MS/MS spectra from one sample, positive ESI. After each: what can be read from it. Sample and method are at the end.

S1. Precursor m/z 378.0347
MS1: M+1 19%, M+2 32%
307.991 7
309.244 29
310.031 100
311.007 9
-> Likely inorganic or metal-containing ion. This scan alone may not settle the call. (p = 0.78). Retention time: 17.6 min. Energy setting: 35.

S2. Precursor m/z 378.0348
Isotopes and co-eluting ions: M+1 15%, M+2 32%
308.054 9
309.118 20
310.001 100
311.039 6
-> Likely inorganic or metal-containing ion. This scan alone may not settle the call. (p = 0.78). Retention time: 17.5 min. Energy setting: 35.

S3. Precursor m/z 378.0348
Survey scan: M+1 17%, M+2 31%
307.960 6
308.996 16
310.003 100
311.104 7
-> Likely inorganic or metal-containing ion. This scan alone may not settle the call. (p = 0.78). Retention time: 17.5 min. Energy setting: 35.

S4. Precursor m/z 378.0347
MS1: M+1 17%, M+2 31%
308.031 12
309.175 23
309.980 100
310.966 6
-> Likely inorganic or metal-containing ion. This scan alone may not settle the call. (p = 0.78). Retention time: 17.6 min. Energy setting: 35.

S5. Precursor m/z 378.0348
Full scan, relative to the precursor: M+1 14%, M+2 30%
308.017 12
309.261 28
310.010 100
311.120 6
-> Likely inorganic or metal-containing ion. This scan alone may not settle the call. (p = 0.78). Retention time: 17.7 min. Energy setting: 35.

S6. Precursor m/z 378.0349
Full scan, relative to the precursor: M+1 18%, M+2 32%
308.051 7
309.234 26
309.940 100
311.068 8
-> Likely inorganic or metal-containing ion. This scan alone may not settle the call. (p = 0.78). Retention time: 17.6 min. Energy setting: 35.

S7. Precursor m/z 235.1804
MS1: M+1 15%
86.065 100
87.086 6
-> Ion formula probably C14H23N2O+. Some main peaks are unassigned, so the spectrum may be mixed. Retention time: 17.6 min. Energy setting: 35.

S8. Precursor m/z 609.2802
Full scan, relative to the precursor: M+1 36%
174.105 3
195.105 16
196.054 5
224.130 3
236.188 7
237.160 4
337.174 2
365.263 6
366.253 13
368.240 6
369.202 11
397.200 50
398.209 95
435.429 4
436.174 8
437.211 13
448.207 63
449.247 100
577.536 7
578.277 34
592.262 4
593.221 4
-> [M+H]+ of C33H40N2O9; best candidate, uncertain: Reserpine, COC(=O)C1C2CC3c4[nH]c5cc(OC)ccc5c4CCN3CC2CC(OC(=O)c2cc(OC)c(OC)c(OC)c2)C1OC. This scan alone may not settle the call. (p = 0.52). Retention time: 17.7 min. Energy setting: 35.
Peak formulas, by exact mass: 369.202 = C18H29N2O6+ | 398.209 = C27H28NO2+ | 436.174 = C25H26NO6+ (loss of C8H15NO3)
Chance of each structure for C33H40N2O9 [M+H]+: Reserpine, COC(=O)C1C2CC3c4[nH]c5cc(OC)ccc5c4CCN3CC2CC(OC(=O)c2cc(OC)c(OC)c(OC)c2)C1OC (0.52) | Methoserpidine, COC(=O)C1C2CC3c4[nH]c5ccc(OC)cc5c4CCN3CC2CC(OC(=O)c2cc(OC)c(OC)c(OC)c2)C1OC (0.05) | other (0.43)

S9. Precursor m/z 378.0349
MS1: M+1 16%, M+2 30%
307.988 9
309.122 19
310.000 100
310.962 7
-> Likely inorganic or metal-containing ion. This scan alone may not settle the call. (p = 0.78). Retention time: 17.4 min. Energy setting: 35.

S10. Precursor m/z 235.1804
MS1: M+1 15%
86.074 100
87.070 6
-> Ion formula probably C14H23N2O+. (p = 0.63). Retention time: 17.4 min. Energy setting: 35.

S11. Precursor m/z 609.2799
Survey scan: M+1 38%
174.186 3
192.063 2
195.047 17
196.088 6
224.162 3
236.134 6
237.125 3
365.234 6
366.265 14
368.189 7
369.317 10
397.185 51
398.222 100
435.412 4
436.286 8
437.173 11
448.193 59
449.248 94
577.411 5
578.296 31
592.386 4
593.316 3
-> [M+H]+ of C33H40N2O9; best candidate, uncertain: Reserpine, COC(=O)C1C2CC3c4[nH]c5cc(OC)ccc5c4CCN3CC2CC(OC(=O)c2cc(OC)c(OC)c(OC)c2)C1OC. This scan alone may not settle the call. (p = 0.52). Retention time: 17.6 min. Energy setting: 35.
Peak formulas, by exact mass: 365.234 = C21H33O5+ | 397.185 = C20H29O8+ | 436.286 = C28H38NO3+ (loss of C5H3NO6) | 437.173 = C24H25N2O6+ (loss of C9H16O3)
Chance of each structure for C33H40N2O9 [M+H]+: Reserpine, COC(=O)C1C2CC3c4[nH]c5cc(OC)ccc5c4CCN3CC2CC(OC(=O)c2cc(OC)c(OC)c(OC)c2)C1OC (0.52) | Methoserpidine, COC(=O)C1C2CC3c4[nH]c5ccc(OC)cc5c4CCN3CC2CC(OC(=O)c2cc(OC)c(OC)c(OC)c2)C1OC (0.05) | other (0.43)

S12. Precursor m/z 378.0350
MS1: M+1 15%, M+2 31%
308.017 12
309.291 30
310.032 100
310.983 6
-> Likely inorganic or metal-containing ion. This scan alone may not settle the call. (p = 0.78). Retention time: 17.3 min. Energy setting: 35.

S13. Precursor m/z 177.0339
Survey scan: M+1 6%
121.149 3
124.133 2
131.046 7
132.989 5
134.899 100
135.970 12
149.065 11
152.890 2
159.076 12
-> Likely inorganic or metal-containing ion. This scan alone may not settle the call. (p = 0.78). Retention time: 17.6 min. Energy setting: 35.

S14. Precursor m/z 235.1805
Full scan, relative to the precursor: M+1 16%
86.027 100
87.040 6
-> Ion formula probably C14H23N2O+. Some main peaks are unassigned, so the spectrum may be mixed. Retention time: 17.3 min. Energy setting: 35.

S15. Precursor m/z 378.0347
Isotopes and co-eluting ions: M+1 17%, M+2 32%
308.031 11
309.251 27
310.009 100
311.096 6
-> Likely inorganic or metal-containing ion. This scan alone may not settle the call. (p = 0.78). Retention time: 17.7 min. Energy setting: 35.

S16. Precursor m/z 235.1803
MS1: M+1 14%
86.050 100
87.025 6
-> Ion formula probably C14H23N2O+. Some main peaks are unassigned, so the spectrum may be mixed. Retention time: 17.5 min. Energy setting: 35.

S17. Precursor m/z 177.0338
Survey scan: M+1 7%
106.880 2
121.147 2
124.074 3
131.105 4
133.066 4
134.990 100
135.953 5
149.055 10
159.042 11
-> Likely inorganic or metal-containing ion. This scan alone may not settle the call. (p = 0.78). Retention time: 17.7 min. Energy setting: 35.

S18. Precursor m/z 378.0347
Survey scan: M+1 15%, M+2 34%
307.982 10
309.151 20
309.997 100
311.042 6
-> Likely inorganic or metal-containing ion. This scan alone may not settle the call. (p = 0.78). Retention time: 17.7 min. Energy setting: 35.

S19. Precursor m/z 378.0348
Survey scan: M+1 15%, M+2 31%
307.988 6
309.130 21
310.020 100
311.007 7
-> Likely inorganic or metal-containing ion. This scan alone may not settle the call. (p = 0.78). Retention time: 17.4 min. Energy setting: 35.

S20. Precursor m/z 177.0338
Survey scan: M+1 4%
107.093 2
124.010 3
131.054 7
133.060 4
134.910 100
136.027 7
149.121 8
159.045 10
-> Likely inorganic or metal-containing ion. This scan alone may not settle the call. (p = 0.78). Retention time: 17.7 min. Energy setting: 35.

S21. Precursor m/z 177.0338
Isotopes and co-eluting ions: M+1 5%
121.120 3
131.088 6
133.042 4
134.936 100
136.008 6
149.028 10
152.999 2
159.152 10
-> Likely inorganic or metal-containing ion. This scan alone may not settle the call. (p = 0.78). Retention time: 17.6 min. Energy setting: 35.

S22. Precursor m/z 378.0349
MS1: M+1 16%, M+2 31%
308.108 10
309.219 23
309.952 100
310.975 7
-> Likely inorganic or metal-containing ion. (p = 0.80). Retention time: 17.4 min. Energy setting: 35.

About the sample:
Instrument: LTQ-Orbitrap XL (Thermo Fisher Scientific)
Run details: blank injection
Dataset: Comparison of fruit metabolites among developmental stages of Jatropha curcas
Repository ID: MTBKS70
